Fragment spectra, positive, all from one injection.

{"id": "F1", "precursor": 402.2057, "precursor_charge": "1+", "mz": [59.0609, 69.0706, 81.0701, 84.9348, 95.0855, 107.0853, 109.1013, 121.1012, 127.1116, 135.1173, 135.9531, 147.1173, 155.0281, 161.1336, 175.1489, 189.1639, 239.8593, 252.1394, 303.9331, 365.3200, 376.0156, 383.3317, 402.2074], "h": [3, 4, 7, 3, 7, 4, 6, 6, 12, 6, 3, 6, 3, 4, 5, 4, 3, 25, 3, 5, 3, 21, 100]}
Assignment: Best ion formula, uncertain: C21H33NNaO3S+. This ion alone may not settle the call. (p = 0.72). RT 283 s.
Peak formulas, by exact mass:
- m/z 402.2074 C21H33NNaO3S+ (precursor)
- m/z 252.1394 C12H23NNaOS+ loss of C9H10O2
- m/z 189.1639 C14H21+
- m/z 175.1489 C13H19+
- m/z 161.1336 C12H17+
- m/z 147.1173 C11H15+
- m/z 135.1173 C10H15+
- m/z 127.1116 C8H15O+
- m/z 121.1012 C9H13+
- m/z 109.1013 C8H13+
- m/z 107.0853 C8H11+
- m/z 95.0855 C7H11+
- m/z 81.0701 C6H9+
- m/z 69.0706 C5H9+

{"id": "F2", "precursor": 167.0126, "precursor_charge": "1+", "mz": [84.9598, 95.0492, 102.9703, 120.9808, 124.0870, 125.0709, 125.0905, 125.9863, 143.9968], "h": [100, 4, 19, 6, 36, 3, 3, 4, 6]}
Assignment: Reads as calcium adduct ion (CaC5H7N2O2+). (p = 0.89). RT 291 s.

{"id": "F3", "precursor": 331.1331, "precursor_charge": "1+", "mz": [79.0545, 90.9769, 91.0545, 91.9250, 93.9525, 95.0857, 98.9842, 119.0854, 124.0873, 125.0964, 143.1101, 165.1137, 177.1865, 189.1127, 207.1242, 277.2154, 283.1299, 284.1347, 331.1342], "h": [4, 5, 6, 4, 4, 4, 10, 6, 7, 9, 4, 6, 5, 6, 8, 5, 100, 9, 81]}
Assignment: Losses from the precursor: CH4S to 283.1299. By mass alone: 119.0854 C9H11+, 91.0545 C7H7+. RT 280 s.

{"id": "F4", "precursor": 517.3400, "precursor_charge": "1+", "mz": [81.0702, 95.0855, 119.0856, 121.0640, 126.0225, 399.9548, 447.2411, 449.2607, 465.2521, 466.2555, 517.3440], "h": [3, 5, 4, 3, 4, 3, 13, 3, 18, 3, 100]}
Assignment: By mass alone: 119.0856 C9H11+, 95.0855 C7H11+, 81.0702 C6H9+. RT 286 s.

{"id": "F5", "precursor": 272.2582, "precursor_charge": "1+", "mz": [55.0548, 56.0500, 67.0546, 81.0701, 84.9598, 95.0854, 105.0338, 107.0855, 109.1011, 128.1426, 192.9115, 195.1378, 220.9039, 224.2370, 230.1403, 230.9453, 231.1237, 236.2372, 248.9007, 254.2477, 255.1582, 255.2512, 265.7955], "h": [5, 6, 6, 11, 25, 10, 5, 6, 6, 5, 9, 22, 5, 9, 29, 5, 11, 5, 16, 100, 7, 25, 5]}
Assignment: C16H34NO2+; most likely C16H33NO2 as [M+H]+. No structure assigned. RT 273 s.

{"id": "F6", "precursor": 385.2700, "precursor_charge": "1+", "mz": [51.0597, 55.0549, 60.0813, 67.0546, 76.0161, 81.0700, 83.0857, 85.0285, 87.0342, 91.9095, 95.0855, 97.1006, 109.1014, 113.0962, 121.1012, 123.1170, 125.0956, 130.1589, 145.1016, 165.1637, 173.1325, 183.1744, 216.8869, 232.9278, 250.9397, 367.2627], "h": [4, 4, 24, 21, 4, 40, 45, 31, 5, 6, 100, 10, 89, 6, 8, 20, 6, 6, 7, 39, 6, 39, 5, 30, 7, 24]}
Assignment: Best ion formula, uncertain: C25H37O3+. (p = 0.80). RT 263 s.
Peak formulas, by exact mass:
- m/z 367.2627 C25H35O2+ loss of H2O
- m/z 183.1744 C12H23O+
- m/z 173.1325 C13H17+
- m/z 165.1637 C12H21+
- m/z 145.1016 C11H13+
- m/z 125.0956 C8H13O+
- m/z 123.1170 C9H15+
- m/z 121.1012 C9H13+
- m/z 113.0962 C7H13O+
- m/z 109.1014 C8H13+
- m/z 97.1006 C7H13+
- m/z 95.0855 C7H11+
- m/z 85.0285 C4H5O2+
- m/z 83.0857 C6H11+
- m/z 81.0700 C6H9+
- m/z 67.0546 C5H7+
- m/z 55.0549 C4H7+

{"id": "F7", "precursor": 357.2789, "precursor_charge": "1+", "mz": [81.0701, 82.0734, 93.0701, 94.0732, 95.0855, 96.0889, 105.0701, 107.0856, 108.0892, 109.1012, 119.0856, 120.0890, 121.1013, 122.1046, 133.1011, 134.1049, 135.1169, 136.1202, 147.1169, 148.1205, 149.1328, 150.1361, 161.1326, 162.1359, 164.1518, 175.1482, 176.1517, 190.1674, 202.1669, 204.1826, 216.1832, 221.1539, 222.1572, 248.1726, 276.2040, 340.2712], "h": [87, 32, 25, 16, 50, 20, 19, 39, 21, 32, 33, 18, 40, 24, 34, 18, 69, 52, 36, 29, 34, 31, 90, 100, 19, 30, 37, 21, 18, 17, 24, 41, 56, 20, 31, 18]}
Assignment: Composition C24H37O2+; not identified further. (p = 0.92). RT 266 s.
Peak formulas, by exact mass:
- m/z 221.1539 C14H21O2+ loss of C10H16
- m/z 175.1482 C13H19+ loss of C11H18O2
- m/z 161.1326 C12H17+ loss of C12H20O2
- m/z 149.1328 C11H17+
- m/z 147.1169 C11H15+
- m/z 135.1169 C10H15+
- m/z 133.1011 C10H13+
- m/z 121.1013 C9H13+
- m/z 119.0856 C9H11+
- m/z 109.1012 C8H13+
- m/z 107.0856 C8H11+
- m/z 105.0701 C8H9+
- m/z 95.0855 C7H11+
- m/z 93.0701 C7H9+
- m/z 81.0701 C6H9+

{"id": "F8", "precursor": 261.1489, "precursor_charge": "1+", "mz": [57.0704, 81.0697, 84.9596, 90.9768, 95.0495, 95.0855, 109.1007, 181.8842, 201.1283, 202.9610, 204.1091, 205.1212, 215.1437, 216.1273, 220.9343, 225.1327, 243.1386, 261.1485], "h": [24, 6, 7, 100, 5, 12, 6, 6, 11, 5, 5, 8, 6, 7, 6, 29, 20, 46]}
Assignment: C16H21O3+; most likely C16H20O3 as [M+H]+. No structure assigned. RT 280 s.

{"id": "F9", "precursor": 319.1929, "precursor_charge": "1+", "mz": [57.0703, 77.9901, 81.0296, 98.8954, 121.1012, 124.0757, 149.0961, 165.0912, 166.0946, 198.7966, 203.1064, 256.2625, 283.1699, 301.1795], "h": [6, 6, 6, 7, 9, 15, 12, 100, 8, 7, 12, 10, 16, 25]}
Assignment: C19H27O4+; most likely C19H26O4 as [M+H]+. No structure assigned. (p = 0.74). RT 259 s.
Peak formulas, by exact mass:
- m/z 301.1795 C19H25O3+ loss of H2O
- m/z 283.1699 C19H23O2+ loss of 2 H2O
- m/z 203.1064 C13H15O2+ loss of C6H12O2
- m/z 165.0912 C10H13O2+ loss of C9H14O2
- m/z 149.0961 C10H13O+ loss of C9H14O3
- m/z 121.1012 C9H13+ loss of C10H14O4
- m/z 57.0703 C4H9+

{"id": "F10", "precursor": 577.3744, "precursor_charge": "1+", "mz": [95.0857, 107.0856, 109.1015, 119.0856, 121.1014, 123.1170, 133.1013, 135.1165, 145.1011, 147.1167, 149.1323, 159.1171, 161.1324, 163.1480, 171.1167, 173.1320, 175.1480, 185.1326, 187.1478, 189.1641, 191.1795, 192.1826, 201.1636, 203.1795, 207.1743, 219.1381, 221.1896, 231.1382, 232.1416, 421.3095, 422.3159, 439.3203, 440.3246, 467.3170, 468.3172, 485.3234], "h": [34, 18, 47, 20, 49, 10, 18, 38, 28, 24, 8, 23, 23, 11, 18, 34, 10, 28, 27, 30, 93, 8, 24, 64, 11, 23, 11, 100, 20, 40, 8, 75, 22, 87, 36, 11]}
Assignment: C33H53O8+; most likely C33H52O8 as [M+H]+. No structure assigned. This scan alone may not settle the call. (p = 0.85). RT 257 s.
Peak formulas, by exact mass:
- m/z 485.3234 C30H45O5+ loss of C3H8O3
- m/z 467.3170 C30H43O4+ loss of C3H10O4
- m/z 439.3203 C29H43O3+ loss of C4H10O5
- m/z 231.1382 C15H19O2+
- m/z 221.1896 C15H25O+
- m/z 219.1381 C14H19O2+
- m/z 207.1743 C14H23O+
- m/z 203.1795 C15H23+
- m/z 201.1636 C15H21+
- m/z 191.1795 C14H23+
- m/z 189.1641 C14H21+
- m/z 187.1478 C14H19+
- m/z 185.1326 C14H17+
- m/z 175.1480 C13H19+
- m/z 173.1320 C13H17+
- m/z 171.1167 C13H15+
- m/z 163.1480 C12H19+
- m/z 161.1324 C12H17+
- m/z 159.1171 C12H15+
- m/z 149.1323 C11H17+
- m/z 147.1167 C11H15+
- m/z 145.1011 C11H13+
- m/z 135.1165 C10H15+
- m/z 133.1013 C10H13+
- m/z 123.1170 C9H15+
- m/z 121.1014 C9H13+
- m/z 119.0856 C9H11+
- m/z 109.1015 C8H13+
- m/z 107.0856 C8H11+
- m/z 95.0857 C7H11+

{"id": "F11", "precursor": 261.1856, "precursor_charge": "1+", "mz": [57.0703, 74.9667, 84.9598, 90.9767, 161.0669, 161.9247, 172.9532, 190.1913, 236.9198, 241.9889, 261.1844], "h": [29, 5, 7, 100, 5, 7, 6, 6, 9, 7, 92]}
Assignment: Best ion formula, uncertain: C17H25O2+. This spectrum alone may not be enough to confirm it. RT 275 s.

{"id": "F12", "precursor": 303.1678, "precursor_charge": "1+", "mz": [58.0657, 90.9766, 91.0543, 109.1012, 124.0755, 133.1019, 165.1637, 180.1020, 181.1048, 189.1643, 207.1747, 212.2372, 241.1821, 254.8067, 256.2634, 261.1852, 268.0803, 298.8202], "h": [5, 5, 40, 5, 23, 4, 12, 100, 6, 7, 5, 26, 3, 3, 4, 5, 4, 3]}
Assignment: Best ion formula, uncertain: C17H23N2O3+. This spectrum alone may not be enough to confirm it. (p = 0.57). RT 269 s.
Peak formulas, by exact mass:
- m/z 207.1747 C14H23O+ loss of C3N2O2
- m/z 189.1643 C14H21+ loss of C3H2N2O3
- m/z 180.1020 C10H14NO2+ loss of C7H9NO
- m/z 133.1019 C10H13+ loss of C7H10N2O3
- m/z 124.0755 C7H10NO+ loss of C10H13NO2
- m/z 109.1012 C8H13+ loss of C9H10N2O3
- m/z 91.0543 C7H7+
- m/z 58.0657 C3H8N+

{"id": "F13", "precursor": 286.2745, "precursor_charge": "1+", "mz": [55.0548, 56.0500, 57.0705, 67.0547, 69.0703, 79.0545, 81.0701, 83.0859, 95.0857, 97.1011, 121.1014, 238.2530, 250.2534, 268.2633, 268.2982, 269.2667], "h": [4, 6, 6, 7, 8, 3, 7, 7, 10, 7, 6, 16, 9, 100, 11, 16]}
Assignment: C17H36NO2+; most likely C17H35NO2 as [M+H]+. No structure assigned. (p = 0.96). RT 288 s.
Peak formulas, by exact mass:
- m/z 268.2633 C17H34NO+ loss of H2O
- m/z 250.2534 C17H32N+ loss of 2 H2O
- m/z 238.2530 C16H32N+ loss of CH4O2
- m/z 121.1014 C9H13+ loss of C8H23NO2
- m/z 97.1011 C7H13+ loss of C10H23NO2
- m/z 95.0857 C7H11+ loss of C10H25NO2
- m/z 83.0859 C6H11+
- m/z 81.0701 C6H9+
- m/z 69.0703 C5H9+
- m/z 67.0547 C5H7+
- m/z 57.0705 C4H9+
- m/z 56.0500 C3H6N+

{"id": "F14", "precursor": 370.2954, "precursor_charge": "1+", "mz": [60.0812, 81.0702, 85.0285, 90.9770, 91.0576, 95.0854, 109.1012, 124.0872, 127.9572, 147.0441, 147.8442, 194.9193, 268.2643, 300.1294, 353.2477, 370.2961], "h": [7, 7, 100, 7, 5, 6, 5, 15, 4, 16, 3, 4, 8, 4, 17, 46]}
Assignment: C21H40NO4+; most likely C21H40NO4 as [M]+. No structure assigned. (p = 0.75). RT 292 s.
Peak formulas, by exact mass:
- m/z 370.2961 C21H40NO4+ (precursor)
- m/z 268.2643 C17H34NO+ loss of C4H6O3
- m/z 147.0441 C9H7O2+
- m/z 109.1012 C8H13+
- m/z 95.0854 C7H11+
- m/z 85.0285 C4H5O2+
- m/z 81.0702 C6H9+
- m/z 60.0812 C3H10N+

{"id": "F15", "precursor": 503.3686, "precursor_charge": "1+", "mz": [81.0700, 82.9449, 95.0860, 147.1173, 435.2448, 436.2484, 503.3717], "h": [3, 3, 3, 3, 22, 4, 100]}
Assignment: By mass alone: 147.1173 C11H15+, 95.0860 C7H11+, 81.0700 C6H9+. RT 286 s.

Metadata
Sample origin: Mus musculus
Mass spectrometer: Q Exactive
Preparation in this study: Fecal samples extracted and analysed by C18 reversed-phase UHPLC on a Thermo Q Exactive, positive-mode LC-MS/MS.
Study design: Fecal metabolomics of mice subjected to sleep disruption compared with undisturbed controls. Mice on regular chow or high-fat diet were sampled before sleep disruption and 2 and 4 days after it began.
Sample metadata: material: feces; latitude and longitude as deposited: 42.06 N, 87.67 W; medium: high-fat diet; strain: C57BL/6N; time: before sleep disruption; method: C18 RP UHPLC, Q Exactive, positive mode; treatment: control (no sleep disruption)
Data set: ONR MouseStudy
Tags: Sleep Disruption
Accession: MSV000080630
